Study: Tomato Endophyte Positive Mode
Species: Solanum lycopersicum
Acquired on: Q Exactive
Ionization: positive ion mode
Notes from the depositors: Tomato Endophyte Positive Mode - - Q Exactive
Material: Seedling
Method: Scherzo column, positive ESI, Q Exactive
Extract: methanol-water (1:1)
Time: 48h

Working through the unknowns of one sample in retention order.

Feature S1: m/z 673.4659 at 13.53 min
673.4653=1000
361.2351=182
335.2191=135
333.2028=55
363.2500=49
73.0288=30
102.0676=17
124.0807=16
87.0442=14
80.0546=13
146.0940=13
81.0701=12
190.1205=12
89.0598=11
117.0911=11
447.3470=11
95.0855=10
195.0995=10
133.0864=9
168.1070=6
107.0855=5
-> Small ions: 133.0864 C6H13O3+, 117.0911 C6H13O2+, 95.0855 C7H11+, 89.0598 C4H9O2+, 87.0442 C4H7O2+, 81.0701 C6H9+, 73.0288 C3H5O2+. No formula scored well. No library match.

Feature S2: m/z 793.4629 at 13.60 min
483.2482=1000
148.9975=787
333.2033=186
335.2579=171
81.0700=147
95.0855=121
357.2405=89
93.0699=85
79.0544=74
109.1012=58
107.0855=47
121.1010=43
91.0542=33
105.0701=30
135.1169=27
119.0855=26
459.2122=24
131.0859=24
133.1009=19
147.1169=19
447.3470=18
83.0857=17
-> Small ions: 109.1012 C8H13+, 95.0855 C7H11+, 93.0699 C7H9+, 81.0700 C6H9+, 79.0544 C6H7+. No formula scored well. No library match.

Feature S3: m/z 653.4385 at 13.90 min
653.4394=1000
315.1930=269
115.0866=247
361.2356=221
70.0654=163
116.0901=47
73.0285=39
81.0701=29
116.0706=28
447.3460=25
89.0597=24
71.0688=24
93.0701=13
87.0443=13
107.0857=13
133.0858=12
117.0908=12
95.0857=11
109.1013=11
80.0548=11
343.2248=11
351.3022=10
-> Small ions: 116.0706 C5H10NO2+, 115.0866 C5H11N2O+, 93.0701 C7H9+, 89.0597 C4H9O2+, 81.0701 C6H9+, 73.0285 C3H5O2+, 70.0654 C4H8N+. Commonly read as 70.0654 (proline immonium), though other structures fit. No formula scored well. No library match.

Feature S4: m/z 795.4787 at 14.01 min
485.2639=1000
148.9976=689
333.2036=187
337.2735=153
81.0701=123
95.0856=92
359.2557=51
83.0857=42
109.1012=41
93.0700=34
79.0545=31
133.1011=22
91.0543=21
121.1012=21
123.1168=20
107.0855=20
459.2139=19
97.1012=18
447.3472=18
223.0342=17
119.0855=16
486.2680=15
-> Small ions: 95.0856 C7H11+, 81.0701 C6H9+. No formula scored well. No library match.

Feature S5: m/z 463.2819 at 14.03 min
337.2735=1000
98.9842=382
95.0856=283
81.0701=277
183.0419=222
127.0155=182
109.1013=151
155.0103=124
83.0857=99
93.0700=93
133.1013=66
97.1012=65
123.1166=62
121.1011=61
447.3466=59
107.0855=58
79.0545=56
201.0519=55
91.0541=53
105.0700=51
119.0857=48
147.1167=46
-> Tentatively CCCCCC=CCC=CCCCCCCCC(=O)OCC(O)COP(=O)(O)OCC or a related isomer (C23H43O7P, [M+H]+). Class: Glycerophospholipids. (p = 0.52).
Ranked candidates for C23H43O7P [M+H]+: 0.42 CCCCCC=CCC=CCCCCCCCC(=O)OCC(O)COP(=O)(O)OCC | 0.03 CCCCCC=CCC=CCCCCCCCC(=O)OC(CO)COP(=O)(O)OCC (in silico) | 0.55 not listed
Peak formulas, by exact mass: 337.2735 C21H37O3+ | 201.0519 C5H14O6P+ | 183.0419 C5H12O5P+ | 155.0103 C3H8O5P+ | 147.1167 C11H15+ | 133.1013 C10H13+ | 127.0155 C2H8O4P+ | 123.1166 C9H15+ | 121.1011 C9H13+ | 119.0857 C9H11+ | 109.1013 C8H13+ | 107.0855 C8H11+ | 105.0700 C8H9+ | 98.9842 H4O4P+ | 97.1012 C7H13+ | 95.0856 C7H11+ | 93.0700 C7H9+ | 91.0541 C7H7+ | 83.0857 C6H11+ | 81.0701 C6H9+ | 79.0545 C6H7+

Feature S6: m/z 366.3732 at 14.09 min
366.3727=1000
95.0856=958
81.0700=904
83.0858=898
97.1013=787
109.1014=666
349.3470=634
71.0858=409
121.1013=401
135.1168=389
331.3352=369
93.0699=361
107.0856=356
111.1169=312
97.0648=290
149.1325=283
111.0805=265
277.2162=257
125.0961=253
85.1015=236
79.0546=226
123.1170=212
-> C24H48NO+; most likely C24H47NO as [M+H]+. No structure assigned. Class: Fatty Acyls. (p = 0.92).
Peak formulas, by exact mass: 366.3727 C24H48NO+ precursor | 349.3470 C24H45O+ | 331.3352 C24H43+ | 149.1325 C11H17+ | 135.1168 C10H15+ | 125.0961 C8H13O+ | 123.1170 C9H15+ | 121.1013 C9H13+ | 111.1169 C8H15+ | 111.0805 C7H11O+ | 109.1014 C8H13+ | 107.0856 C8H11+ | 97.1013 C7H13+ | 97.0648 C6H9O+ | 95.0856 C7H11+ | 93.0699 C7H9+ | 85.1015 C6H13+ | 83.0858 C6H11+ | 81.0700 C6H9+ | 79.0546 C6H7+ | 71.0858 C5H11+

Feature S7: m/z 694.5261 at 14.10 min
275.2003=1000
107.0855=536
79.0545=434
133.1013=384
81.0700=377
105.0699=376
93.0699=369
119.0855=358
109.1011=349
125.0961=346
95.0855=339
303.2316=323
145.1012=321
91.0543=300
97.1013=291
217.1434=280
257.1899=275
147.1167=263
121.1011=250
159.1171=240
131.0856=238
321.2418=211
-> Formula candidates: C40H72NO8+ (100% of fragment height). The first would be C40H71NO8 as [M+H]+. If C40H72NO8+: fragment formulas: 321.2418 C20H33O3+, 303.2316 C20H31O2+, 275.2003 C18H27O2+, 257.1899 C18H25O+, 217.1434 C11H21O4+, 159.1171 C12H15+, 147.1167 C11H15+, 145.1012 C11H13+, 133.1013 C10H13+, 131.0856 C10H11+, 125.0961 C8H13O+, 121.1011 C9H13+, 119.0855 C9H11+, 109.1011 C8H13+, 107.0855 C8H11+, 105.0699 C8H9+, 97.1013 C7H13+, 95.0855 C7H11+, 93.0699 C7H9+, 91.0543 C7H7+, 81.0700 C6H9+, 79.0545 C6H7+. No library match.

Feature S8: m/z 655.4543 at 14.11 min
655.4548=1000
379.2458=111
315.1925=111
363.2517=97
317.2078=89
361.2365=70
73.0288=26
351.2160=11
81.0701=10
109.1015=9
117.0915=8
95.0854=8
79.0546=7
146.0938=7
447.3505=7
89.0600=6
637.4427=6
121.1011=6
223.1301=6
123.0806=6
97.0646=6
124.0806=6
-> Tentative composition C38H64NaO7+. (p = 0.66).
Peak formulas, by exact mass: 655.4548 C38H64NaO7+ precursor | 637.4427 C38H62NaO6+ | 379.2458 C20H36NaO5+ | 361.2365 C22H33O4+ | 351.2160 C20H31O5+ | 317.2078 C18H30NaO3+ | 315.1925 C18H28NaO3+ | 223.1301 C11H20NaO3+ | 123.0806 C8H11O+ | 121.1011 C9H13+ | 117.0915 C6H13O2+ | 109.1015 C8H13+ | 97.0646 C6H9O+ | 95.0854 C7H11+ | 81.0701 C6H9+ | 79.0546 C6H7+ | 73.0288 C3H5O2+

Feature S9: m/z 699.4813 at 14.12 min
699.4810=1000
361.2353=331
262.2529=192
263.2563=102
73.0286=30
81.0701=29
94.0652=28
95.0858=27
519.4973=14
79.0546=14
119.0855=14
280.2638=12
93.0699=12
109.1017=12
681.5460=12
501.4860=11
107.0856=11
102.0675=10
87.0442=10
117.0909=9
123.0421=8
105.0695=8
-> Small ions: 95.0858 C7H11+, 94.0652 C6H8N+, 81.0701 C6H9+, 73.0286 C3H5O2+. No formula scored well. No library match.

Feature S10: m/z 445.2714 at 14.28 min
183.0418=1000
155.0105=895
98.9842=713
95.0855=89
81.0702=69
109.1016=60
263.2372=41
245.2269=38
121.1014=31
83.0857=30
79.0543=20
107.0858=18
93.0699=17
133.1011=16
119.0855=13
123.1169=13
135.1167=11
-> Tentative composition C23H42O6P+. This ion alone may not settle the call. (p = 0.78).
Peak formulas, by exact mass: 263.2372 C18H31O+ | 183.0418 C5H12O5P+ | 155.0105 C3H8O5P+ | 109.1016 C8H13+ | 98.9842 H4O4P+ | 95.0855 C7H11+ | 81.0702 C6H9+

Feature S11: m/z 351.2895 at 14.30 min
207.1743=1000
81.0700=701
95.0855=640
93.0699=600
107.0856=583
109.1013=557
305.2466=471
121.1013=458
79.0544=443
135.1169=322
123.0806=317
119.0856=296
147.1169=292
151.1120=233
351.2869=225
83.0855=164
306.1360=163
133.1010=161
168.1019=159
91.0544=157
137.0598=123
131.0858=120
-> Small ions: 151.1120 C10H15O+, 147.1169 C11H15+, 135.1169 C10H15+, 133.1010 C10H13+, 131.0858 C10H11+, 123.0806 C8H11O+, 121.1013 C9H13+, 119.0856 C9H11+, 109.1013 C8H13+, 107.0856 C8H11+, 95.0855 C7H11+, 93.0699 C7H9+, 91.0544 C7H7+, 83.0855 C6H11+, 81.0700 C6H9+, 79.0544 C6H7+. Commonly read as 91.0544 (benzyl or tropylium), though other structures fit. No formula scored well. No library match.

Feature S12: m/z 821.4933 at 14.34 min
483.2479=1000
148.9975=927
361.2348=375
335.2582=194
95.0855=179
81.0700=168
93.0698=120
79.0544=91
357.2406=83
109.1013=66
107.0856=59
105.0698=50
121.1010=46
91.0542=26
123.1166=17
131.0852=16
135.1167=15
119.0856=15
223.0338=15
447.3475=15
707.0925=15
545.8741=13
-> Small ions: 109.1013 C8H13+, 107.0856 C8H11+, 105.0698 C8H9+, 95.0855 C7H11+, 93.0698 C7H9+, 81.0700 C6H9+, 79.0544 C6H7+. No formula scored well. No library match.

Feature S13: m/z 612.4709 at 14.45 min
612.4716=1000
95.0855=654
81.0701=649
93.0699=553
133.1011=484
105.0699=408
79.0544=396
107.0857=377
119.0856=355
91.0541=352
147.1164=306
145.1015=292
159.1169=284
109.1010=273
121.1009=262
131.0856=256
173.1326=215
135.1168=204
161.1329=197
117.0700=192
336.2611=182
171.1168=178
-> Tentative composition C39H63O5+. What was isolated is the M+1 isotope of that ion. (p = 0.88)

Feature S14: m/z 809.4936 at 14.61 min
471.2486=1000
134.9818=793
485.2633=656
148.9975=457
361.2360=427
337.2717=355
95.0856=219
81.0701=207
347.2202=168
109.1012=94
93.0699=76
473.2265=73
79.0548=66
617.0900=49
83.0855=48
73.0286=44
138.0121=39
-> Small ions: 109.1012 C8H13+, 95.0856 C7H11+, 93.0699 C7H9+, 81.0701 C6H9+, 79.0548 C6H7+. No formula scored well. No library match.

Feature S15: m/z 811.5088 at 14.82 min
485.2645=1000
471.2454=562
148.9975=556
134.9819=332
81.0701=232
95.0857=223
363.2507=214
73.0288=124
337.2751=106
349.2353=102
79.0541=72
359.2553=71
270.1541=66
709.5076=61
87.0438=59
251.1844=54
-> Small ions: 95.0857 C7H11+, 87.0438 C4H7O2+, 81.0701 C6H9+, 79.0541 C6H7+, 73.0288 C3H5O2+. No formula scored well. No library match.

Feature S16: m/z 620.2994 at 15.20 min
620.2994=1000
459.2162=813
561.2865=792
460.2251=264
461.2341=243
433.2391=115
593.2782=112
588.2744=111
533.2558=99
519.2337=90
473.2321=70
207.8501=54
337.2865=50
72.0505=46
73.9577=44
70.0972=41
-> Neutral losses: CH4O to 588.2744. Formula candidates: C39H42NO6+ (81% of fragment height). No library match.

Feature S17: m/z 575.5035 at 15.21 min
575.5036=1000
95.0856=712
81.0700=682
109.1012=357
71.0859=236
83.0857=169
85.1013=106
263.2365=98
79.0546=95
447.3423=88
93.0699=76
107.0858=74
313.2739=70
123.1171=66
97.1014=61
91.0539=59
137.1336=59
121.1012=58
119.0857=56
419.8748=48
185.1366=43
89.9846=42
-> Tentative composition C37H67O4+.
Peak formulas, by exact mass: 575.5036 C37H67O4+ precursor | 313.2739 C19H37O3+ | 263.2365 C18H31O+ | 123.1171 C9H15+ | 121.1012 C9H13+ | 119.0857 C9H11+ | 109.1012 C8H13+ | 107.0858 C8H11+ | 97.1014 C7H13+ | 95.0856 C7H11+ | 93.0699 C7H9+ | 91.0539 C7H7+ | 85.1013 C6H13+ | 83.0857 C6H11+ | 81.0700 C6H9+ | 79.0546 C6H7+ | 71.0859 C5H11+

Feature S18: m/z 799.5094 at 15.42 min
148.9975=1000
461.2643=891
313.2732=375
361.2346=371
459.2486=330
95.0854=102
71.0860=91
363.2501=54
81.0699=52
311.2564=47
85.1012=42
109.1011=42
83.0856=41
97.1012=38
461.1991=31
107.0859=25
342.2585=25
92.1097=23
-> Small ions: 95.0854 C7H11+, 81.0699 C6H9+, 71.0860 C5H11+. No formula scored well. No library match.

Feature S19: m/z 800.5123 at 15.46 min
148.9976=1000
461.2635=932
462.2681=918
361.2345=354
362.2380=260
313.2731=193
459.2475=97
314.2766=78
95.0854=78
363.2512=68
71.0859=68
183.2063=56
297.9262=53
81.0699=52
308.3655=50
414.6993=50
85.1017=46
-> Small ions: 95.0854 C7H11+, 81.0699 C6H9+, 71.0859 C5H11+. No formula scored well. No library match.

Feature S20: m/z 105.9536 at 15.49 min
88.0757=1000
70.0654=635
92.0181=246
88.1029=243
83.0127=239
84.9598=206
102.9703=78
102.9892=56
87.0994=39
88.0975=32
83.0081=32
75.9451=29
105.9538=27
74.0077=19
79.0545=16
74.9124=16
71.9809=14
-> No formula scored well. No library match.

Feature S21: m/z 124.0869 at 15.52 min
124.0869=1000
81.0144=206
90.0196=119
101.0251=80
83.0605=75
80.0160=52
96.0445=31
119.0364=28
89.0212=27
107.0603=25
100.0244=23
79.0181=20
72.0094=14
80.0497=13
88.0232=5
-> Composition C6H10N3+; not identified further.

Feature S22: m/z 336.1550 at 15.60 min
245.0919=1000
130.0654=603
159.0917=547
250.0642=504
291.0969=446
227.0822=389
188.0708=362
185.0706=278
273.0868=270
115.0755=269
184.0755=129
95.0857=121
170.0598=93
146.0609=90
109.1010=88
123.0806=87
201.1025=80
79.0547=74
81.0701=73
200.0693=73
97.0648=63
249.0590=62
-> C16H22N3O5+; most likely C16H18N2O5 as [M+NH4]+. No structure assigned. (p = 0.83).
Peak formulas, by exact mass: 291.0969 C14H15N2O5+ | 273.0868 C14H13N2O4+ | 245.0919 C13H13N2O3+ | 227.0822 C13H11N2O2+ | 201.1025 C12H13N2O+ | 188.0708 C11H10NO2+ | 185.0706 C11H9N2O+ | 184.0755 C12H10NO+ | 170.0598 C11H8NO+ | 159.0917 C10H11N2+ | 146.0609 C9H8NO+ | 130.0654 C9H8N+ | 123.0806 C8H11O+ | 115.0755 C6H11O2+ | 109.1010 C8H13+ | 97.0648 C6H9O+ | 95.0857 C7H11+ | 81.0701 C6H9+ | 79.0547 C6H7+
